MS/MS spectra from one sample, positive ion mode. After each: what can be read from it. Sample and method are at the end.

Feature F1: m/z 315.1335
81.070 | 53 [C6H9+]
86.096 | 66 [C5H12N+]
95.085 | 61 [C7H11+]
102.091 | 60 [C5H12NO+]
107.085 | 35
119.085 | 35
123.116 | 38
145.100 | 39
149.059 | 35
155.069 | 34
159.116 | 37
163.038 | 38
163.073 | 72
173.095 | 47 [C12H13O+ (C5H6N2O3 lost)]
177.088 | 515
207.099 | 255
215.143 | 54 [C15H19O+ (C2N2O3 lost)]
227.118 | 304 [C14H15N2O+ (C3H4O3 lost)]
233.154 | 89
240.089 | 159 [C14H12N2O2+•]
241.133 | 45 [C15H17N2O+ (C2H2O3 lost)]
243.138 | 53 [C16H19O2+ (CN2O2 lost)]
251.164 | 79
253.140 | 51
255.112 | 849 [C15H15N2O2+ (C2H4O2 lost)]
256.116 | 90
261.149 | 105
269.082 | 58
269.128 | 147 [C16H17N2O2+ (CH2O2 lost)]
272.092 | 109 [C15H14NO4+ (C2H5N lost)]
275.125 | 36
283.150 | 39
296.149 | 67
297.123 | 999 [C17H17N2O3+ (H2O lost)]
298.126 | 84
315.136 | 294 [C17H19N2O4+ precursor]
Assignment: Likely formula C17H18N2O4 ([M+H]+, ion C17H19N2O4+). Confidence 0.75. Observed at 255 s.

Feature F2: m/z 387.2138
81.070 | 11
95.085 | 11
107.085 | 8
119.085 | 9
139.073 | 22 [C6H12NaO2+]
145.101 | 9
151.073 | 8
163.036 | 54 [C7H8NaO3+]
165.089 | 8
177.089 | 8
215.068 | 13
229.156 | 74 [C14H22NaO+ (C7H10O4 lost)]
230.160 | 10
241.122 | 8
247.167 | 337 [C14H24NaO2+ (C7H8O3 lost)]
248.170 | 34
259.132 | 12
301.143 | 10
315.121 | 15
347.146 | 389
369.203 | 42 [C21H30NaO4+ (H2O lost)]
370.205 | 8
387.214 | 999 [C21H32NaO5+ precursor]
Assignment: Best ion formula, uncertain: C21H32NaO5+. Confidence 0.83. Observed at 256 s.

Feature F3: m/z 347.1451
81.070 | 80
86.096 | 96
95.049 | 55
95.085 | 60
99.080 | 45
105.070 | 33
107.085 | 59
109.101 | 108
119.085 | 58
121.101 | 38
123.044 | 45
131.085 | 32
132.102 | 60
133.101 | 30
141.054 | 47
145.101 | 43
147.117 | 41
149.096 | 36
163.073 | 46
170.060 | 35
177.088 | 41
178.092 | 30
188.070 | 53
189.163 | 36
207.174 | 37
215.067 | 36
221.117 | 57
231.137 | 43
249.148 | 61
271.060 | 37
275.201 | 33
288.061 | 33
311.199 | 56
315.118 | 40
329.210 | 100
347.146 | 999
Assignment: Losses from the precursor: CH4O to 315.118. Fragments with one fitting formula: 149.096 C10H13O+, 147.117 C11H15+, 145.101 C11H13+, 141.054 C7H9O3+, 133.101 C10H13+, 132.102 C6H14NO2+, 131.085 C10H11+, 123.044 C7H7O2+, 121.101 C9H13+, 119.085 C9H11+, 109.101 C8H13+, 107.085 C8H11+, 105.070 C8H9+, 99.080 C6H11O+, 95.085 C7H11+, 95.049 C6H7O+, 86.096 C5H12N+, 81.070 C6H9+. Observed at 257 s.

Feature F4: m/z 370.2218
59.049 | 468 [C3H7O+]
81.070 | 153 [C6H9+]
95.049 | 289 [C6H7O+]
95.085 | 150 [C7H11+]
99.044 | 752 [C5H7O2+]
107.085 | 161 [C8H11+]
109.101 | 154 [C8H13+]
121.065 | 250 [C8H9O+]
147.065 | 168 [C6H11O4+]
147.079 | 143 [C10H11O+]
151.074 | 155
161.060 | 172 [C10H9O2+]
163.038 | 137 [C9H7O3+]
165.090 | 153
175.075 | 430 [C11H11O2+ (C8H21NO4 lost)]
177.054 | 221 [C10H9O3+ (C9H23NO3 lost)]
179.070 | 294 [C10H11O3+ (C9H21NO3 lost)]
191.070 | 140 [C11H11O3+ (C8H21NO3 lost)]
193.049 | 267 [C10H9O4+ (C9H23NO2 lost)]
193.086 | 370 [C11H13O3+ (C8H19NO3 lost)]
201.054 | 171 [C12H9O3+ (C7H23NO3 lost)]
203.070 | 547 [C12H11O3+ (C7H21NO3 lost)]
217.086 | 287
219.065 | 281
221.081 | 339
235.096 | 256
243.101 | 403
249.111 | 227
251.091 | 447
261.111 | 174
275.127 | 256 [C16H19O4+ (C3H13NO2 lost)]
293.138 | 999 [C16H21O5+ (C3H11NO lost)]
311.148 | 510 [C16H23O6+ (C3H9N lost)]
325.164 | 192 [C17H25O6+ (C2H7N lost)]
329.172 | 165
335.184 | 151 [C19H27O5+ (H2O + NH3 lost)]
Assignment: Best ion formula, uncertain: C19H32NO6+. Confidence 0.83. Observed at 257 s.

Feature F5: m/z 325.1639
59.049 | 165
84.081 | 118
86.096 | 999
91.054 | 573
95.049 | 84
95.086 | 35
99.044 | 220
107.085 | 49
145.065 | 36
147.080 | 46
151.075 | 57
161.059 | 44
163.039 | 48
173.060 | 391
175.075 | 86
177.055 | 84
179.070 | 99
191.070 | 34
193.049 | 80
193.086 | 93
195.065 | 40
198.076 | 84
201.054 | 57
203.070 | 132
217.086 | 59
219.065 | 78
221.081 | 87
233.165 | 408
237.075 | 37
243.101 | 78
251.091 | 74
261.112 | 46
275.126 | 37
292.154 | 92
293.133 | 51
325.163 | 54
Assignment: Fragments with one fitting formula: 151.075 C9H11O2+, 99.044 C5H7O2+, 95.049 C6H7O+, 91.054 C7H7+, 86.096 C5H12N+, 84.081 C5H10N+, 59.049 C3H7O+. Observed at 258 s.

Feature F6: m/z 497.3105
67.054 | 210 [C5H7+]
85.065 | 999 [C5H9O+]
95.085 | 198 [C7H11+]
97.101 | 115 [C7H13+]
107.085 | 157 [C8H11+]
109.101 | 115 [C8H13+]
113.060 | 689 [C6H9O2+]
121.101 | 118 [C9H13+]
123.080 | 170 [C8H11O+]
125.096 | 138 [C8H13O+]
133.101 | 162 [C10H13+]
143.106 | 350 [C8H15O2+]
145.101 | 124 [C11H13+]
159.117 | 131 [C12H15+]
163.073 | 116
169.101 | 178 [C13H13+]
171.116 | 152 [C13H15+]
183.116 | 131 [C14H15+]
191.106 | 122 [C12H15O2+]
193.123 | 133 [C12H17O2+]
223.149 | 123
265.158 | 249 [C19H21O+]
271.170 | 146
283.169 | 801
301.179 | 948
313.216 | 294
319.189 | 228 [C19H27O4+ (C8H18O4 lost)]
331.228 | 159
389.248 | 127
407.258 | 271 [C27H35O3+ (H10O5 lost)]
425.268 | 477 [C27H37O4+ (H8O4 lost)]
435.272 | 198 [C25H39O6+ (C2H6O2 lost)]
443.278 | 611 [C27H39O5+ (3 H2O lost)]
461.288 | 668 [C27H41O6+ (2 H2O lost)]
462.293 | 120
479.304 | 579
Assignment: Likely formula C27H44O8 ([M+H]+, ion C27H45O8+). Confidence 0.84. Observed at 258 s.

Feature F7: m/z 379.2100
58.065 | 107
81.070 | 191 [C6H9+]
95.049 | 122 [C6H7O+]
95.085 | 119 [C7H11+]
107.086 | 101 [C8H11+]
119.085 | 149 [C9H11+]
123.044 | 390 [C7H7O2+]
123.117 | 253 [C9H15+]
133.101 | 102 [C10H13+]
143.094 | 396
145.049 | 106 [C6H9O4+]
145.101 | 119
159.065 | 106 [C7H11O4+]
175.148 | 107 [C13H19+]
184.133 | 94
197.081 | 129 [C10H13O4+ (C11H18O2 lost)]
201.091 | 190 [C13H13O2+ (C8H18O4 lost)]
202.107 | 209
203.143 | 201 [C14H19O+ (C7H12O5 lost)]
207.100 | 113
210.112 | 102
216.123 | 224
221.153 | 191 [C14H21O2+ (C7H10O4 lost)]
250.154 | 248
258.169 | 181
271.177 | 163
279.174 | 107 [C20H23O+ (CH8O5 lost)]
287.200 | 96 [C19H27O2+ (C2H4O4 lost)]
297.185 | 149 [C20H25O2+ (CH6O4 lost)]
307.168 | 139 [C21H23O2+ (H8O4 lost)]
315.194 | 139 [C20H27O3+ (CH2O2 + H2O lost)]
325.179 | 391 [C21H25O3+ (3 H2O lost)]
343.190 | 999 [C21H27O4+ (2 H2O lost)]
344.193 | 171
361.200 | 402 [C21H29O5+ (H2O lost)]
379.211 | 260 [C21H31O6+ precursor]
Assignment: Likely formula C21H30O6 ([M+H]+, ion C21H31O6+). Confidence 0.88. Observed at 258 s.

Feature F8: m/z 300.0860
135.044 | 34
145.028 | 50 [C9H5O2+ (C7H9NO3 lost)]
163.039 | 999 [C9H7O3+ (C7H7NO2 lost)]
163.072 | 251
164.042 | 53
177.088 | 239
207.099 | 144
239.125 | 36
Assignment: Best ion formula, uncertain: C16H14NO5+. Another ion of the same compound would help confirm this. Confidence 0.85. Observed at 260 s.

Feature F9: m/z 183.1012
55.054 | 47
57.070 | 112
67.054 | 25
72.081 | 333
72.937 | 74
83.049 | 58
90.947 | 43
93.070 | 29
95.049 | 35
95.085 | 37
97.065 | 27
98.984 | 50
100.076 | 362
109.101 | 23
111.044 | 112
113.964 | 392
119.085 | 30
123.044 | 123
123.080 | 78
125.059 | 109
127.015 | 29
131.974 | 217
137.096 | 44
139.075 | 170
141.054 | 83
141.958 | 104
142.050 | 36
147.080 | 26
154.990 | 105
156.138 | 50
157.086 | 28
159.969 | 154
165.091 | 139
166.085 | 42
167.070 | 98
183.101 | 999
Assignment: Ion formula C10H15O3+; adduct and structure open. Observed at 262 s.

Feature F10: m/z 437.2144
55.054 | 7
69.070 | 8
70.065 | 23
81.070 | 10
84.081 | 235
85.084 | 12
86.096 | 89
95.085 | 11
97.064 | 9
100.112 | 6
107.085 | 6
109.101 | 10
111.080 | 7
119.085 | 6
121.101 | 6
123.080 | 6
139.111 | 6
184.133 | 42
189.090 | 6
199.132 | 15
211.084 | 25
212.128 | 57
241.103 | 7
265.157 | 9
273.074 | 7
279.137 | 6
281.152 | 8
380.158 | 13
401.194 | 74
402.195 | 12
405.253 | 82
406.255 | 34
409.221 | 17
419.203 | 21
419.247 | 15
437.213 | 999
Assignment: Losses from the precursor: 2 H2O to 401.194. Fragments with one fitting formula: 86.096 C5H12N+, 84.081 C5H10N+, 70.065 C4H8N+. Observed at 263 s.

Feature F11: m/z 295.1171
177.054 | 29
207.065 | 999 [C11H11O4+ (C4H8O2 lost)]
208.068 | 61
249.112 | 342 [C14H17O4+ (CH2O2 lost)]
250.115 | 30
277.107 | 320 [C15H17O5+ (H2O lost)]
278.110 | 29
Assignment: Tentatively COc1c(C)c2c(c(O)c1CCC(C)C(=O)O)C(=O)OC2 or a related isomer (C15H18O6, [M+H]+). Confidence 0.50. Observed at 264 s.
Structure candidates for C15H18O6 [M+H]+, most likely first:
- 0.22 COc1c(C)c2c(c(O)c1CCC(C)C(=O)O)C(=O)OC2
- 0.78 none of these

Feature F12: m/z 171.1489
55.054 | 27 [C4H7+ (C5H12N2O lost)]
67.054 | 14
69.070 | 19
72.044 | 275 [C3H6NO+ (C6H13N lost)]
81.070 | 14
83.085 | 73 [C6H11+ (C3H8N2O lost)]
84.044 | 18
88.952 | 42
89.071 | 561 [C3H9N2O+ (C6H10 lost)]
93.070 | 16
97.007 | 29
97.065 | 14
100.112 | 74 [C6H14N+ (C3H5NO lost)]
107.085 | 34 [C8H11+ (CH8N2O lost)]
108.039 | 24
109.101 | 27 [C8H13+ (CH6N2O lost)]
111.044 | 11
111.080 | 31 [C7H11O+ (C2H8N2 lost)]
120.023 | 23
125.059 | 22
125.096 | 27 [C8H13O+ (CH6N2 lost)]
125.961 | 15
130.008 | 32
130.049 | 38
130.086 | 13
130.966 | 33
135.080 | 13
135.117 | 14
139.073 | 23
142.146 | 36
143.085 | 16
148.018 | 58
148.977 | 111
153.091 | 33
153.128 | 13
171.149 | 999 [C9H19N2O+ precursor]
Assignment: [M+H]+ of C9H18N2O; best candidate, uncertain: 3-Cyclohexyl-1,1-dimethylurea, CN(C)C(=O)NC1CCCCC1. Confidence 0.60. Observed at 264 s.
Structure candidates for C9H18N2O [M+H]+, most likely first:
- 0.60 3-Cyclohexyl-1,1-dimethylurea, CN(C)C(=O)NC1CCCCC1
- 0.40 none of these

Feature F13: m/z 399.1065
151.039 | 999 [C8H7O3+]
152.042 | 48
196.094 | 32
203.070 | 29
231.065 | 245 [C13H11O4+ (C8H8O4 lost)]
232.068 | 22
249.075 | 487 [C13H13O5+ (C8H6O3 lost)]
250.079 | 41
337.158 | 20
Assignment: Tentatively Mitorubrinol, Cc1cc(O)cc(O)c1C(=O)OC1(C)C(=O)C=C2C=C(C=CCO)OC=C2C1=O or a related isomer (C21H18O8, [M+H]+). Confidence 0.51. Observed at 264 s.
Structure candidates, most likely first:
- 0.40 Mitorubrinol, Cc1cc(O)cc(O)c1C(=O)OC1(C)C(=O)C=C2C=C(C=CCO)OC=C2C1=O as [M+H]+
- 0.04 Montagnuphilone A, Cc1cc(O)cc(O)c1C(=O)OC1CC2=C(COC(C=CC(=O)O)=C2)C(=O)C1(C)O as [M+H-H2O]+
- 0.56 none of these

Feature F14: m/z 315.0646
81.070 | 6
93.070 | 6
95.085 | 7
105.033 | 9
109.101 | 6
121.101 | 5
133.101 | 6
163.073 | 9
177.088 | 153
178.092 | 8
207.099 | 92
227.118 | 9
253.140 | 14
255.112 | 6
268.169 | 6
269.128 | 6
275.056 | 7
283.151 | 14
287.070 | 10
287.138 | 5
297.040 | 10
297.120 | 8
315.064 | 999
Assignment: Best ion formula, uncertain: C20H11O4+. Another ion of the same compound would help confirm this. Observed at 265 s.

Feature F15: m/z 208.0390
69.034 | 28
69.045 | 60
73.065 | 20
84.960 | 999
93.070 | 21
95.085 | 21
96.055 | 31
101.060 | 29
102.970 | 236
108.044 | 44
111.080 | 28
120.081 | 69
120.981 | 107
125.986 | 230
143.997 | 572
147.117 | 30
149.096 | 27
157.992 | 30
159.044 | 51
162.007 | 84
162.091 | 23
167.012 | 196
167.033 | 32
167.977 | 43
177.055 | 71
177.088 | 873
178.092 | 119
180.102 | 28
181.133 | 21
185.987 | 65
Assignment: Fragments with one fitting formula: 69.045 C3H5N2+. Observed at 265 s.

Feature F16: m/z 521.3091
81.070 | 39 [C6H9+]
93.070 | 51 [C7H9+]
95.049 | 56 [C6H7O+]
95.086 | 46 [C7H11+]
97.065 | 39 [C6H9O+]
105.070 | 39 [C8H9+]
107.086 | 42 [C8H11+]
109.065 | 103 [C7H9O+]
109.101 | 45 [C8H13+]
113.060 | 41 [C6H9O2+]
119.086 | 39 [C9H11+]
121.065 | 97 [C8H9O+]
121.101 | 46 [C9H13+]
123.080 | 59 [C8H11O+]
131.086 | 38 [C10H11+]
135.081 | 48 [C9H11O+]
137.096 | 65 [C9H13O+]
145.101 | 56 [C11H13+]
159.117 | 39 [C12H15+]
161.096 | 46 [C11H13O+]
165.090 | 79 [C10H13O2+]
179.106 | 118 [C11H15O2+]
227.142 | 55 [C16H19O+]
245.154 | 37
283.170 | 42
293.191 | 38
329.212 | 46
371.220 | 87
407.254 | 60
425.269 | 117 [C27H37O4+ (H9NaO4 lost)]
467.274 | 81
485.289 | 644
486.292 | 115
503.296 | 345 [C27H44NaO7+ (H2O lost)]
504.294 | 58
521.308 | 999 [C27H46NaO8+ precursor]
Assignment: Best ion formula, uncertain: C27H46NaO8+. A better scan would help confirm this. Confidence 0.68. Observed at 265 s.

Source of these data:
Organism: Alternaria
Mass spectrometer: Q Exactive
Method: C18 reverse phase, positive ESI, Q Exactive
Material: fungal culture extract
Time: 3 weeks
Extract: ethyl acetate
Study: Chemical and Genetic Fungal Diversity
